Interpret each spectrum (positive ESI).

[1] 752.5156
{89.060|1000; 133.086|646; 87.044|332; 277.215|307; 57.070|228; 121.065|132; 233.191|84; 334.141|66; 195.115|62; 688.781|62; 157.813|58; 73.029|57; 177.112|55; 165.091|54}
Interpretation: Likely CC(C)(C)CC(C)(C)c1ccc(OCCOCCOCCOCCOCCOCCOCCOCCOCCOCCOCCOCCO)cc1 (C38H70O13, [M+NH4]+). Class: Benzene and substituted derivatives. RT 380 s.
Fragment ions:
57.070 C4H9+ (piece *C(C)(C)C)
73.029 C3H5O2+
87.044 C4H7O2+
89.060 C4H9O2+ (piece *CCOCCO)
121.065 C8H9O+
133.086 C6H13O3+ (piece *CCOCCOCCO)
165.091 C10H13O2+
177.112 C8H17O4+ (piece *CCOCCOCCOCCO)
233.191 C16H25O+ (piece *CCOc1ccc(C(C)(C)CC(C)(C)C)cc1)
277.215 C18H29O2+ (piece *CCOCCOc1ccc(C(C)(C)CC(C)(C)C)cc1)
Possible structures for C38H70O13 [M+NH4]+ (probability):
CC(C)(C)CC(C)(C)c1ccc(OCCOCCOCCOCCOCCOCCOCCOCCOCCOCCOCCOCCO)cc1: 0.74
CCCCCCCCc1ccc(OCCOCCOCCOCCOCCOCCOCCOCCOCCOCCOCCOCCO)cc1: 0.04
none of these: 0.22

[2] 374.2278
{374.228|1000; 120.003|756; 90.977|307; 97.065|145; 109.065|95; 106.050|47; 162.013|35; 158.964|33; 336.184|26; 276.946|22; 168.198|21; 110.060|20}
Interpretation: Fragments with one fitting formula: 109.065 C7H9O+, 106.050 C3H8NO3+, 97.065 C6H9O+. Candidate ion formulas, none certain: C19H37NO2PS+ (score 0.42, explains 74%). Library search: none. RT 385 s.

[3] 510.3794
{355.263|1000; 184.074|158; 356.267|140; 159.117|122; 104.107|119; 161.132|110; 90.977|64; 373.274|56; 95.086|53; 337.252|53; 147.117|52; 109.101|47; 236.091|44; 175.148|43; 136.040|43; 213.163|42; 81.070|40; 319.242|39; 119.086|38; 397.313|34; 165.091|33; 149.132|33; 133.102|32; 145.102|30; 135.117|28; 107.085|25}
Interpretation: Fragments with one fitting formula: 161.132 C12H17+, 159.117 C12H15+, 147.117 C11H15+, 104.107 C5H14NO+, 95.086 C7H11+. No confident formula. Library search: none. RT 387 s.

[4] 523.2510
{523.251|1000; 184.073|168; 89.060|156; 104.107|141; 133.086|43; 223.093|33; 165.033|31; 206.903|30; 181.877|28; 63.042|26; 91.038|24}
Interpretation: Fragments with one fitting formula: 133.086 C6H13O3+, 104.107 C5H14NO+, 89.060 C4H9O2+. Commonly read as 133.086 (polyethylene glycol unit), 104.107 (choline), 89.060 (polyethylene glycol unit), though other structures fit. No confident formula. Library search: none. RT 388 s.

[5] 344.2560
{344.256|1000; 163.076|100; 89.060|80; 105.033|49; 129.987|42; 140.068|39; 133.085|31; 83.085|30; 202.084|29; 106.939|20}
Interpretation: A weak lead: NAE 18:3, C20H35NO2, [M+Na]+. This ion alone may not settle the call. RT 390 s.
Fragment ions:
83.085 C6H11+
105.033 C7H5O+
140.068 C5H11NNaO2+
163.076 C10H11O2+
202.084 C10H13NNaO2+
344.256 C20H35NNaO2+ precursor

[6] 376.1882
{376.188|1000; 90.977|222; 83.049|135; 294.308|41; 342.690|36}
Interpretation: Composition C22H27NNaO3+; not identified further. This ion alone may not settle the call. RT 393 s.

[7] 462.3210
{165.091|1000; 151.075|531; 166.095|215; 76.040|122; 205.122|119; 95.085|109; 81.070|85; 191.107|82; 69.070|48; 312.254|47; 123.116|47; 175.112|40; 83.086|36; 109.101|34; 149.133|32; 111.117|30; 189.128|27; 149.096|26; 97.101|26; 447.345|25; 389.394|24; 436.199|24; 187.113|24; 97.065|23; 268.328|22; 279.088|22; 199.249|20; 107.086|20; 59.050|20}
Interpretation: Likely formula C27H43NO5 ([M+H]+, ion C27H44NO5+). This scan alone may not settle the call. RT 393 s.
Fragment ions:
69.070 C5H9+
76.040 C2H6NO2+
81.070 C6H9+
95.085 C7H11+
123.116 C9H15+
151.075 C9H11O2+
165.091 C10H13O2+
191.107 C12H15O2+
205.122 C13H17O2+
312.254 C18H34NO3+

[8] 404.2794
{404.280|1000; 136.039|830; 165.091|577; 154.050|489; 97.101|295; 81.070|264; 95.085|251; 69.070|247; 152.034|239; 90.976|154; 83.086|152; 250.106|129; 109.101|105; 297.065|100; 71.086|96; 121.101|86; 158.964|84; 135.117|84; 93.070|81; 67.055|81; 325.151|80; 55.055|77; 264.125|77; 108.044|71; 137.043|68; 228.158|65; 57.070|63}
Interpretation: Likely formula C24H37NO4 ([M+H]+, ion C24H38NO4+). RT 395 s.
Fragment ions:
55.055 C4H7+
57.070 C4H9+
67.055 C5H7+
69.070 C5H9+
71.086 C5H11+
81.070 C6H9+
83.086 C6H11+
93.070 C7H9+
95.085 C7H11+
97.101 C7H13+
108.044 C6H6NO+
109.101 C8H13+
121.101 C9H13+
135.117 C10H15+
136.039 C7H6NO2+
152.034 C7H6NO3+
154.050 C7H8NO3+
165.091 C10H13O2+
404.280 C24H38NO4+ precursor

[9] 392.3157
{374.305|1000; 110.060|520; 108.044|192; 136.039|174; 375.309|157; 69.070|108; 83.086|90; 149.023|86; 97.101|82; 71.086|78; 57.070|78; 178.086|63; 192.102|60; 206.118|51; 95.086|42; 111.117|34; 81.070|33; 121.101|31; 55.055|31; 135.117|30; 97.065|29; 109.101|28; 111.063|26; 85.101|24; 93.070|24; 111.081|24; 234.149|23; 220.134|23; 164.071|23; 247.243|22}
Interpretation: Tentatively 12-hydroxy-N-(4-hydroxyphenyl)octadecanamide, CCCCCCC(O)CCCCCCCCCCC(=O)Nc1ccc(O)cc1 or a related isomer (C24H41NO3, [M+H]+). RT 404 s.
Fragment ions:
57.070 C4H9+
69.070 C5H9+
71.086 C5H11+
83.086 C6H11+
95.086 C7H11+
97.101 C7H13+
108.044 C6H6NO+
110.060 C6H8NO+
136.039 C7H6NO2+
149.023 C8H5O3+
178.086 C10H12NO2+
192.102 C11H14NO2+
206.118 C12H16NO2+
374.305 C24H40NO2+ (loss of H2O)
Possible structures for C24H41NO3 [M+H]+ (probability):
12-hydroxy-N-(4-hydroxyphenyl)octadecanamide, CCCCCCC(O)CCCCCCCCCCC(=O)Nc1ccc(O)cc1: 0.40
CCCCCCCCCCCCC(O)CCCCC(=O)Nc1ccc(O)cc1 (in silico): 0.04
none of these: 0.56

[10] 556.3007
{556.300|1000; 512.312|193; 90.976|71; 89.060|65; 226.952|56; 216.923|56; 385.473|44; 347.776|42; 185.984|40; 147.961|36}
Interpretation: Composition C26H48NNaO8P+; not identified further. This ion alone may not settle the call. RT 406 s.

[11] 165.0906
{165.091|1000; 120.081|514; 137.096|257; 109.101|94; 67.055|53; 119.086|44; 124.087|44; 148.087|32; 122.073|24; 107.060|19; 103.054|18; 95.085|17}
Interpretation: Neutral losses: CO to 137.096. Fragments with one fitting formula: 148.087 C8H10N3+, 137.096 C9H13O+, 124.087 C6H10N3+, 120.081 C8H10N+, 119.086 C9H11+, 109.101 C8H13+, 67.055 C5H7+. Commonly read as 120.081 (phenylalanine immonium), though other structures fit. No confident formula. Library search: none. RT 410 s.

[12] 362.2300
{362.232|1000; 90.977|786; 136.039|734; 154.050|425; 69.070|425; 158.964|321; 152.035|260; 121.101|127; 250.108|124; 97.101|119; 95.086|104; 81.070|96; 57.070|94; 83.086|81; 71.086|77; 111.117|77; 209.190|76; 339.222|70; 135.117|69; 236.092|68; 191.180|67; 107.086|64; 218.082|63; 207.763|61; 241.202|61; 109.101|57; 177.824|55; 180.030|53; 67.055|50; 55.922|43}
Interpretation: Fragments with one fitting formula: 154.050 C7H8NO3+, 135.117 C10H15+, 121.101 C9H13+, 111.117 C8H15+, 109.101 C8H13+, 107.086 C8H11+, 97.101 C7H13+, 95.086 C7H11+, 83.086 C6H11+, 81.070 C6H9+, 71.086 C5H11+, 69.070 C5H9+, 67.055 C5H7+, 57.070 C4H9+. No confident formula. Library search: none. RT 412 s.

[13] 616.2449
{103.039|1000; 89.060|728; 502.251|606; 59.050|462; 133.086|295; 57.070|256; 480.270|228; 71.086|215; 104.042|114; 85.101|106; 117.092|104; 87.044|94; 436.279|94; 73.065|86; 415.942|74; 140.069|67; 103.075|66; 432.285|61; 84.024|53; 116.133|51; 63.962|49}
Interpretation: Fragments with one fitting formula: 133.086 C6H13O3+, 117.092 C6H13O2+, 103.075 C5H11O2+, 103.039 C4H7O3+, 89.060 C4H9O2+, 87.044 C4H7O2+, 85.101 C6H13+, 73.065 C4H9O+, 71.086 C5H11+, 59.050 C3H7O+, 57.070 C4H9+. Commonly read as 133.086 (polyethylene glycol unit), 89.060 (polyethylene glycol unit), though other structures fit. No confident formula. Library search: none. RT 415 s.

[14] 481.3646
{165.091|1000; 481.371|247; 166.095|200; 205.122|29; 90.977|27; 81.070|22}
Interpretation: Fragments with one fitting formula: 165.091 C10H13O2+. Candidate ion formulas, none certain: C27H49N2O5+ (score 0.15, explains 65%). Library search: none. RT 424 s.

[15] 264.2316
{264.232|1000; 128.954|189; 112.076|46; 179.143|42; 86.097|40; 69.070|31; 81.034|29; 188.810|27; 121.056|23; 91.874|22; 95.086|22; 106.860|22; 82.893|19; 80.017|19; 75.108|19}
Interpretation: Ion formula probably C17H30NO+. RT 426 s.

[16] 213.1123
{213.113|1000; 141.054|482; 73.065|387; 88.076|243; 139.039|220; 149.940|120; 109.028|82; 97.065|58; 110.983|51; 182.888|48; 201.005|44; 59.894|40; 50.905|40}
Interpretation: Ion formula probably C11H17O4+. This spectrum alone may not be enough to confirm it. RT 433 s.
Fragment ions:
73.065 C4H9O+
97.065 C6H9O+
109.028 C6H5O2+
139.039 C7H7O3+ (loss of C4H10O)
141.054 C7H9O3+ (loss of C4H8O)
213.113 C11H17O4+ precursor

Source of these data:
Organism or sample type: Homo sapiens
MS platform: Q Exactive
Preparation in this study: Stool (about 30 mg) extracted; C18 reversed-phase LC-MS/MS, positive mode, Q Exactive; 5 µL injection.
Sample metadata: method: C18 reversed-phase, positive mode, Q Exactive; material: feces; clinical group: inflammatory bowel disease
Title: SEED - Hyperbaric
